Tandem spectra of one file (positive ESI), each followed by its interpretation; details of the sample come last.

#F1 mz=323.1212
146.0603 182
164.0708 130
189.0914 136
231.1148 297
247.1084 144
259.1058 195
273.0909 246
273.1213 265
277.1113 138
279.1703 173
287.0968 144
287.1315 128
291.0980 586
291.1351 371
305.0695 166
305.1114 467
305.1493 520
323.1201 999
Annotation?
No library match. No confident formula. Neutral losses: H2O to 305.1114, CH2O2 + H2O to 259.1058. RT 171 s.

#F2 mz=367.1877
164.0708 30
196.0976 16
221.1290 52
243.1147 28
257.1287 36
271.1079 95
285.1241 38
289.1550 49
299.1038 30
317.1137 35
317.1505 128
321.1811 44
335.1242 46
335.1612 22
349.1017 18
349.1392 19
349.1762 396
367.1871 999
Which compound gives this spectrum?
Ion formula probably C18H27N2O6+. Confidence 0.74. RT 172 s.
Peak formulas, by exact mass: 367.1871 C18H27N2O6+ precursor | 349.1762 C18H25N2O5+ loss of H2O | 335.1612 C17H23N2O5+ loss of CH4O | 321.1811 C17H25N2O4+ loss of CH2O2 | 317.1505 C17H21N2O4+ loss of CH6O2 | 289.1550 C16H21N2O3+ loss of C2H6O3 | 285.1241 C16H17N2O3+ loss of C2H10O3 | 271.1079 C15H15N2O3+ loss of C3H12O3 | 257.1287 C15H17N2O2+ | 221.1290 C12H17N2O2+ | 196.0976 C10H14NO3+ | 164.0708 C9H10NO2+

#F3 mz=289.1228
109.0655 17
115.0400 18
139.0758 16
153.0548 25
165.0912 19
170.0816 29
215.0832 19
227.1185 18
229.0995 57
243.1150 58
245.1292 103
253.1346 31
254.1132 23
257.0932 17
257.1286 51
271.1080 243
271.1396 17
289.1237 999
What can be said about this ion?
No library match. No confident formula. Small ions: 115.0400 C5H7O3+. RT 172 s.

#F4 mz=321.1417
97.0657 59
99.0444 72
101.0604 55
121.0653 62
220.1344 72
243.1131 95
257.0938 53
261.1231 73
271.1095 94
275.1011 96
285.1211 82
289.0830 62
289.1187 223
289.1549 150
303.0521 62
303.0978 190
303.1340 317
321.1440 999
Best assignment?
Ion formula probably C14H22N2NaO5+. Confidence 0.58. RT 174 s.
Peak formulas, by exact mass: 321.1440 C14H22N2NaO5+ precursor | 303.1340 C14H20N2NaO4+ loss of H2O | 289.1187 C13H18N2NaO4+ loss of CH4O | 275.1011 C12H16N2NaO4+ loss of C2H6O | 261.1231 C12H18N2NaO3+ loss of C2H4O2 | 243.1131 C14H15N2O2+ loss of H7NaO3 | 220.1344 C13H18NO2+ | 121.0653 C8H9O+ | 101.0604 C5H9O2+ | 99.0444 C5H7O2+ | 97.0657 C6H9O+

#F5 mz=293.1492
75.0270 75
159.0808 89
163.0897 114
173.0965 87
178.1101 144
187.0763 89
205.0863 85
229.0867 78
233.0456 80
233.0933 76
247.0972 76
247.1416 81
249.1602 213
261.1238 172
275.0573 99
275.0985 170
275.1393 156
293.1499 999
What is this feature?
C15H21N2O4+; most likely C15H20N2O4 as [M+H]+. No structure assigned. A better scan would help confirm this. Confidence 0.81. RT 175 s.
Peak formulas, by exact mass: 293.1499 C15H21N2O4+ precursor | 275.1393 C15H19N2O3+ loss of H2O | 261.1238 C14H17N2O3+ loss of CH4O | 249.1602 C14H21N2O2+ loss of CO2 | 247.0972 C14H15O4+ loss of CH6N2 | 233.0933 C12H13N2O3+ loss of C3H8O | 229.0867 C14H13O3+ loss of CH8N2O | 205.0863 C12H13O3+ loss of C3H8N2O | 187.0763 C12H11O2+ | 178.1101 C10H14N2O+• | 173.0965 C12H13O+ | 159.0808 C11H11O+

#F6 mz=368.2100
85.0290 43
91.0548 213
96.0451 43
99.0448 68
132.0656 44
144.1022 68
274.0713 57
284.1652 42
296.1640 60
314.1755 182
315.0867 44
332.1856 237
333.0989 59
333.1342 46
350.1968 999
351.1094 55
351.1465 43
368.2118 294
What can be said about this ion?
C19H30NO6+; most likely C19H29NO6 as [M+H]+. No structure assigned. Confidence 0.74. RT 176 s.
Peak formulas, by exact mass: 368.2118 C19H30NO6+ precursor | 350.1968 C19H28NO5+ loss of H2O | 332.1856 C19H26NO4+ loss of 2 H2O | 314.1755 C19H24NO3+ loss of 3 H2O | 284.1652 C18H22NO2+ loss of CH8O4 | 144.1022 C7H14NO2+ | 132.0656 C5H10NO3+ | 99.0448 C5H7O2+ | 96.0451 C5H6NO+ | 91.0548 C7H7+ | 85.0290 C4H5O2+

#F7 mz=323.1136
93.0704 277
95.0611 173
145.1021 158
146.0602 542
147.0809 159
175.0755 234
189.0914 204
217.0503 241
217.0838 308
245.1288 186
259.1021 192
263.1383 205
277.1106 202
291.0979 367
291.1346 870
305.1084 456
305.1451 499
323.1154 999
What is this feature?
Ion formula probably C16H19O7+. A better scan would help confirm this. RT 176 s.

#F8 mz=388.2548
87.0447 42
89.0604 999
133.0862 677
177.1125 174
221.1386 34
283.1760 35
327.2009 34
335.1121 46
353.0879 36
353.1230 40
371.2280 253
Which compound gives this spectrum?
Likely Octaethylene glycol, OCCOCCOCCOCCOCCOCCOCCOCCO (C16H34O9, [M+NH4]+). Class: Organooxygen compounds. Confidence 0.89. RT 177 s.
Peak formulas, by exact mass: 371.2280 C16H35O9+ loss of NH3 | 177.1125 C8H17O4+ | 133.0862 C6H13O3+ | 89.0604 C4H9O2+ | 87.0447 C4H7O2+
Chance of each structure for C16H34O9 [M+NH4]+: Octaethylene glycol, OCCOCCOCCOCCOCCOCCOCCOCCO, p=89% | something else, p=11%

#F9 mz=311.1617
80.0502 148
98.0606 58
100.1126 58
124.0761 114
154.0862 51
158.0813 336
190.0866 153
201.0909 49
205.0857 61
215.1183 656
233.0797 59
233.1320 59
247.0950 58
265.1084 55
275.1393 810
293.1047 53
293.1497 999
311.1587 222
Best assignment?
C15H23N2O5+; most likely C15H22N2O5 as [M+H]+. No structure assigned. Confidence 0.80. RT 177 s.
Peak formulas, by exact mass: 311.1587 C15H23N2O5+ precursor | 293.1497 C15H21N2O4+ loss of H2O | 275.1393 C15H19N2O3+ loss of 2 H2O | 265.1084 C14H17O5+ loss of CH6N2 | 215.1183 C13H15N2O+ loss of C2H8O4 | 205.0857 C12H13O3+ | 201.0909 C13H13O2+ | 190.0866 C11H12NO2+ | 158.0813 C7H12NO3+ | 154.0862 C8H12NO2+ | 124.0761 C7H10NO+ | 100.1126 C6H14N+ | 98.0606 C5H8NO+ | 80.0502 C5H6N+

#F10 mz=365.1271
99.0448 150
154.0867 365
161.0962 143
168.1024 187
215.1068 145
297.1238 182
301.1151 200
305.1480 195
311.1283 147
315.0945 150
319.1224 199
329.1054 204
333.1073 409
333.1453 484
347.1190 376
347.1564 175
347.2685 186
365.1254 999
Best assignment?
Ion formula probably C18H22ClN2O4+. Confidence 0.61. RT 181 s.
Peak formulas, by exact mass: 365.1254 C18H22ClN2O4+ precursor | 347.1190 C18H20ClN2O3+ loss of H2O | 329.1054 C18H18ClN2O2+ loss of 2 H2O | 319.1224 C17H20ClN2O2+ loss of CH2O2 | 311.1283 C16H22ClNO3+• | 297.1238 C17H17N2O3+ loss of CH5ClO | 215.1068 C14H15O2+ | 168.1024 C9H14NO2+ | 161.0962 C11H13O+ | 154.0867 C8H12NO2+ | 99.0448 C5H7O2+
Chance of each structure for C18H21ClN2O4 [M+H]+: COCC1CCCN1C(=O)c1onc(-c2ccc(Cl)cc2)c1C(C)O, p=38% | COCC1CCCN1C(=O)c1c(-c2ccc(Cl)cc2)noc1C(C)O, p=17% | something else, p=45%

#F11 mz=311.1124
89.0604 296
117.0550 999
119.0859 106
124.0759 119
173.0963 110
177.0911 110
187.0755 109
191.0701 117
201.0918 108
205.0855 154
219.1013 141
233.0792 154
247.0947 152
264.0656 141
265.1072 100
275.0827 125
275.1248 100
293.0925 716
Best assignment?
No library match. No confident formula. Small ions: 119.0859 C9H11+, 117.0550 C5H9O3+, 89.0604 C4H9O2+. RT 181 s.

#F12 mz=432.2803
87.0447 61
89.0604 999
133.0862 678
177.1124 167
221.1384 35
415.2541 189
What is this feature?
Likely Nonaethylene glycol, OCCOCCOCCOCCOCCOCCOCCOCCOCCO (C18H38O10, [M+NH4]+). Class: Organooxygen compounds. Confidence 0.87. RT 182 s.
Peak formulas, by exact mass: 415.2541 C18H39O10+ loss of NH3 | 177.1124 C8H17O4+ | 133.0862 C6H13O3+ | 89.0604 C4H9O2+ | 87.0447 C4H7O2+
Chance of each structure for C18H38O10 [M+NH4]+: Nonaethylene glycol, OCCOCCOCCOCCOCCOCCOCCOCCOCCO, p=87% | something else, p=13%

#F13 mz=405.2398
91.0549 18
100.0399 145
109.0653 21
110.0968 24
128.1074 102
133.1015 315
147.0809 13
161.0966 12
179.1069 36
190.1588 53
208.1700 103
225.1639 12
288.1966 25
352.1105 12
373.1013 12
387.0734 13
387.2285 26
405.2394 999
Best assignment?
Ion formula probably C22H33N2O5+. Confidence 0.65. RT 182 s.
Peak formulas, by exact mass: 405.2394 C22H33N2O5+ precursor | 387.2285 C22H31N2O4+ loss of H2O | 288.1966 C18H26NO2+ | 208.1700 C13H22NO+ | 190.1588 C13H20N+ | 179.1069 C11H15O2+ | 147.0809 C10H11O+ | 133.1015 C10H13+ | 128.1074 C7H14NO+ | 110.0968 C7H12N+ | 109.0653 C7H9O+ | 100.0399 C4H6NO2+ | 91.0549 C7H7+

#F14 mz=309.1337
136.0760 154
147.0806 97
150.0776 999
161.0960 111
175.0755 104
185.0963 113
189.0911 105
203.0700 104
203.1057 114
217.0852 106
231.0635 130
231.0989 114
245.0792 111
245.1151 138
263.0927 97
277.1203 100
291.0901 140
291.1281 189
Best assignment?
Ion formula probably C16H21O6+. RT 183 s.

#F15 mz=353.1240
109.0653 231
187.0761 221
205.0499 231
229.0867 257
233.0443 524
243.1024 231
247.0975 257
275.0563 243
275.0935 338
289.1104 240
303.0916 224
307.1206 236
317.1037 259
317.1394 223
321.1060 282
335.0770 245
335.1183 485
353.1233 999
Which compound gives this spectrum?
Ion formula probably C17H21O8+. Confidence 0.87. RT 183 s.
Peak formulas, by exact mass: 353.1233 C17H21O8+ precursor | 317.1037 C17H17O6+ loss of 2 H2O | 307.1206 C16H19O6+ loss of CH2O2 | 275.0935 C15H15O5+ loss of C2H6O3 | 275.0563 C14H11O6+ loss of C3H10O2 | 247.0975 C14H15O4+ | 243.1024 C15H15O3+ | 233.0443 C12H9O5+ | 229.0867 C14H13O3+ | 205.0499 C11H9O4+ | 187.0761 C12H11O2+ | 109.0653 C7H9O+

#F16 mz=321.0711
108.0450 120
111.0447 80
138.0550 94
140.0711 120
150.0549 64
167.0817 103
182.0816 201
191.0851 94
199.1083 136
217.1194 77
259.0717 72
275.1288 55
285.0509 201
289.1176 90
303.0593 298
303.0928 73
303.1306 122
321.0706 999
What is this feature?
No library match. Formula candidates: C15H14FN2O3S+, score 0.80; C12H14N2NaO7+, score 0.11. If right, neutral C15H13FN2O3S, [M+H]+. Assuming C15H14FN2O3S+: main product ions: 303.0593 C15H12FN2O2S+, 285.0509 C15H10FN2OS+, 259.0717 C14H12FN2S+, 182.0816 C9H12NO3+, 167.0817 C8H11N2O2+, 150.0549 C8H8NO2+, 140.0711 C7H10NO2+, 138.0550 C7H8NO2+, 108.0450 C6H6NO+. Neutral losses: 2 H2O to 285.0509. RT 184 s.

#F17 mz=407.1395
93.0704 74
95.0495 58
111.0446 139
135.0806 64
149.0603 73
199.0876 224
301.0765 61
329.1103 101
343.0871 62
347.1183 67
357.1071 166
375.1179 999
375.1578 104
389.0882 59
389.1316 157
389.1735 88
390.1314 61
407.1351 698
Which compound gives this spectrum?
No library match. Formula candidates: C20H21F2N2O5+, score 0.87. If right, neutral C20H20F2N2O5, [M+H]+. Assuming C20H21F2N2O5+: fragments: 389.1316 C20H19F2N2O4+, 375.1179 C19H17F2N2O4+, 357.1071 C19H15F2N2O3+, 329.1103 C18H15F2N2O2+, 149.0603 C9H9O2+, 135.0806 C9H11O+, 111.0446 C6H7O2+, 95.0495 C6H7O+, 93.0704 C7H9+. Neutral losses: H2O to 389.1316. RT 184 s.

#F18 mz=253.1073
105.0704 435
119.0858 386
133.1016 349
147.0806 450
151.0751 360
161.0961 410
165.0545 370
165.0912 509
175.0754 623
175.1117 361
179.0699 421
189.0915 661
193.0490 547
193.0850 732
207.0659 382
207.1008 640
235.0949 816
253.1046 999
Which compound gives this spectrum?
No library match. No confident formula. Neutral losses: C2H6O to 207.0659, CH2O2 + H2O to 189.0915. Small ions: 133.1016 C10H13+, 119.0858 C9H11+, 105.0704 C8H9+. RT 187 s.

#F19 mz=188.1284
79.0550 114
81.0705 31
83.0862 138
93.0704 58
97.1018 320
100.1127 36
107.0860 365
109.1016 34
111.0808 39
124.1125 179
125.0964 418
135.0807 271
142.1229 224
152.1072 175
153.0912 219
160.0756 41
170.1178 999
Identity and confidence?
Tentatively 9-amino-9-oxononanoic acid, NC(=O)CCCCCCCC(=O)O (C9H17NO3, [M+H]+). Class: Fatty Acyls. Confidence 0.53. RT 191 s.
Peak formulas, by exact mass: 170.1178 C9H16NO2+ loss of H2O | 153.0912 C9H13O2+ loss of H2O + NH3 | 152.1072 C9H14NO+ loss of 2 H2O | 142.1229 C8H16NO+ loss of CH2O2 | 135.0807 C9H11O+ loss of 2 H2O + NH3 | 125.0964 C8H13O+ loss of CH5NO2 | 124.1125 C8H14N+ loss of CH2O2 + H2O | 107.0860 C8H11+ loss of CH7NO3 | 97.1018 C7H13+ loss of C2H5NO3 | 93.0704 C7H9+ loss of C2H9NO3 | 83.0862 C6H11+ | 79.0550 C6H7+
Chance of each structure for C9H17NO3 [M+H]+: 9-amino-9-oxononanoic acid, NC(=O)CCCCCCCC(=O)O, p=53% | 8-amino-7-oxononanoic acid, CC(N)C(=O)CCCCCC(=O)O, p=7% | 8-amino-2-methyl-8-oxooctanoic acid, CC(CCCCCC(N)=O)C(=O)O, p=5% | something else, p=35%

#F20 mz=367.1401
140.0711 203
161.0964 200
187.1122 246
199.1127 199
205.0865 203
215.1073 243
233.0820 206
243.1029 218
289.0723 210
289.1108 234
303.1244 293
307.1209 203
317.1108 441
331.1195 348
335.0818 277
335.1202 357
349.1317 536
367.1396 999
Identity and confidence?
C18H23O8+; most likely C18H22O8 as [M+H]+. No structure assigned. A better scan would help confirm this. Confidence 0.91. RT 192 s.
Peak formulas, by exact mass: 367.1396 C18H23O8+ precursor | 349.1317 C18H21O7+ loss of H2O | 331.1195 C18H19O6+ loss of 2 H2O | 307.1209 C16H19O6+ loss of C2H4O2 | 303.1244 C17H19O5+ loss of CH2O2 + H2O | 289.0723 C15H13O6+ loss of C3H10O2 | 243.1029 C15H15O3+ | 233.0820 C13H13O4+ | 215.1073 C14H15O2+ | 205.0865 C12H13O3+ | 199.1127 C14H15O+ | 187.1122 C13H15O+ | 161.0964 C11H13O+

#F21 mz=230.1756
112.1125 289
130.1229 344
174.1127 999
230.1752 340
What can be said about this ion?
Likely Icaridin, CCC(C)OC(=O)N1CCCCC1CCO (C12H23NO3, [M+H]+). Class: Piperidines. Confidence 0.81. RT 193 s.
Peak formulas, by exact mass: 230.1752 C12H24NO3+ precursor | 174.1127 C8H16NO3+ loss of C4H8 | 130.1229 C7H16NO+ | 112.1125 C7H14N+
Chance of each structure for C12H23NO3 [M+H]+: Icaridin, CCC(C)OC(=O)N1CCCCC1CCO, p=81% | something else, p=19%

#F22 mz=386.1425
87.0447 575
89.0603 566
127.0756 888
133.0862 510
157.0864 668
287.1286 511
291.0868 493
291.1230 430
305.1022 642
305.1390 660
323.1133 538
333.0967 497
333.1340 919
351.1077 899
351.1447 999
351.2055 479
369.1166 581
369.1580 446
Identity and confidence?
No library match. No confident formula. Neutral losses: NH3 to 369.1166, H2O + NH3 to 351.1077. Small ions: 89.0603 C4H9O2+, 87.0447 C4H7O2+. RT 195 s.

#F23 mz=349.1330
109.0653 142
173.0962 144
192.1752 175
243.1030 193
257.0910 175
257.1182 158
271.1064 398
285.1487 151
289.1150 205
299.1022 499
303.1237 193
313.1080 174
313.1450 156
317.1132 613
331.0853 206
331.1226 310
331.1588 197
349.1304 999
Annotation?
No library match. No confident formula. Neutral losses: H2O to 331.1226. RT 195 s.

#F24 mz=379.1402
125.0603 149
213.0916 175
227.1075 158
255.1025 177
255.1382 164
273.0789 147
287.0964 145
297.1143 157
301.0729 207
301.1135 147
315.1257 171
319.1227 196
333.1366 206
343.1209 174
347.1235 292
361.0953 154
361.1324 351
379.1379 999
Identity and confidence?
C19H23O8+; most likely C19H22O8 as [M+H]+. No structure assigned. A better scan would help confirm this. Confidence 0.70. RT 197 s.
Peak formulas, by exact mass: 379.1379 C19H23O8+ precursor | 343.1209 C19H19O6+ loss of 2 H2O | 333.1366 C18H21O6+ loss of CH2O2 | 315.1257 C18H19O5+ loss of CH2O2 + H2O | 301.0729 C16H13O6+ loss of C3H10O2 | 297.1143 C18H17O4+ loss of CH6O4 | 255.1382 C17H19O2+ | 255.1025 C16H15O3+ | 227.1075 C15H15O2+ | 213.0916 C14H13O2+ | 125.0603 C7H9O2+

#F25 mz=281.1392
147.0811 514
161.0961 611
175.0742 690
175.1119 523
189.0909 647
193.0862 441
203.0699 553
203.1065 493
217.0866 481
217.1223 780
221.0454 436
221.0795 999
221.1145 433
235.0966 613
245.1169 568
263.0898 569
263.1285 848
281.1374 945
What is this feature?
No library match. No confident formula. RT 197 s.

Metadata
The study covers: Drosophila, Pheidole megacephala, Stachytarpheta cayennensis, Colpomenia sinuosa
Instrument: Q Exactive
Extract: methanol (100%)
Method: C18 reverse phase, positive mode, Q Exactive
Material: seawater dissolved organic matter
Latitude and longitude as deposited: 21.63 N, 158.04 W
Title: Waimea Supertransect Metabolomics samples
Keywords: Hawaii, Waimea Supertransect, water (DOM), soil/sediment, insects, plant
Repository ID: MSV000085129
